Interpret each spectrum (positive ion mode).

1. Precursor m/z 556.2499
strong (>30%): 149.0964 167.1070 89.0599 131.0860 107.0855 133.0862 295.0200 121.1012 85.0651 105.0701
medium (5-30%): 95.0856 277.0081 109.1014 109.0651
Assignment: Small ions: 167.1070 C10H15O2+, 149.0964 C10H13O+, 131.0860 C10H11+, 109.1014 C8H13+, 109.0651 C7H9O+, 107.0855 C8H11+, 105.0701 C8H9+, 95.0856 C7H11+, 89.0599 C4H9O2+, 85.0651 C5H9O+. Possible markers: 89.0599 (polyethylene glycol unit). Formula candidates: C25H38N3O11+ 0.14. RT 11.2 min.

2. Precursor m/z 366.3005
strong (>30%): 310.2380 [C18H32NO3+ (loss of C4H8)] 130.1591 [C8H20N+] 159.0804 [C11H11O+]
medium (5-30%): 85.1013 [C6H13+] 89.0597 95.0857 [C7H11+] 321.2242 125.0233 [C6H5O3+] 348.2334 81.0703 [C6H9+] 240.2325 [C15H30NO+ (loss of C7H10O2)] 109.1012 [C8H13+] 203.1066 105.0696 [C8H9+]
Assignment: Likely formula C22H39NO3 ([M+H]+, ion C22H40NO3+). (p = 0.83). RT 11.1 min.

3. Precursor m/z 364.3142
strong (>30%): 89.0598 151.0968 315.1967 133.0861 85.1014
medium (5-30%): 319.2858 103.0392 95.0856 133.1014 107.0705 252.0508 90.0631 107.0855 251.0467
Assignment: Tentatively 3,6,9,12-Tetraoxatetracosan-1-ol, CCCCCCCCCCCCOCCOCCOCCOCCO or a related isomer (C20H42O5, [M+H]+). Class: Organooxygen compounds. What was isolated is the M+1 isotope of that ion. (p = 0.64). RT 11.0 min.

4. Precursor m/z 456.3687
strong (>30%): 229.1802 [C13H25O3+]
medium (5-30%): 306.2792 [C20H36NO+ (loss of C6H14O4)] 95.0856 [C7H11+] 280.2637 [C18H34NO+ (loss of C8H16O4)] 389.3057 [C25H41O3+ (loss of CH9NO2)] 109.1013 [C8H13+] 456.3720 [precursor] 86.0602 81.0701 [C6H9+] 121.1015 85.1014 [C6H13+] 133.1012 87.0443 [C4H7O2+] 263.2374 [C18H31O+ (loss of C8H19NO4)]
Assignment: Ion formula C26H50NO5+; adduct and structure open. This scan alone may not settle the call. (p = 0.94). RT 11.2 min.

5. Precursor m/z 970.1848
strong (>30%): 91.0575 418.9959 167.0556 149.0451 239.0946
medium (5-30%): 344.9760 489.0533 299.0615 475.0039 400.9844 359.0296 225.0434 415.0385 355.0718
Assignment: Reads as siloxane background ion. (p = 0.95). RT 12.9 min.

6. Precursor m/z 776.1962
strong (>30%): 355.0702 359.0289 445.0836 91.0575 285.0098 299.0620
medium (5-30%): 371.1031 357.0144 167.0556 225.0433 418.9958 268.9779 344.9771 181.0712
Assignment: Reads as siloxane background ion. (p = 0.95). RT 11.7 min.

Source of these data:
Source given for the study: environmental samples
Mass spectrometer: Q Exactive
Study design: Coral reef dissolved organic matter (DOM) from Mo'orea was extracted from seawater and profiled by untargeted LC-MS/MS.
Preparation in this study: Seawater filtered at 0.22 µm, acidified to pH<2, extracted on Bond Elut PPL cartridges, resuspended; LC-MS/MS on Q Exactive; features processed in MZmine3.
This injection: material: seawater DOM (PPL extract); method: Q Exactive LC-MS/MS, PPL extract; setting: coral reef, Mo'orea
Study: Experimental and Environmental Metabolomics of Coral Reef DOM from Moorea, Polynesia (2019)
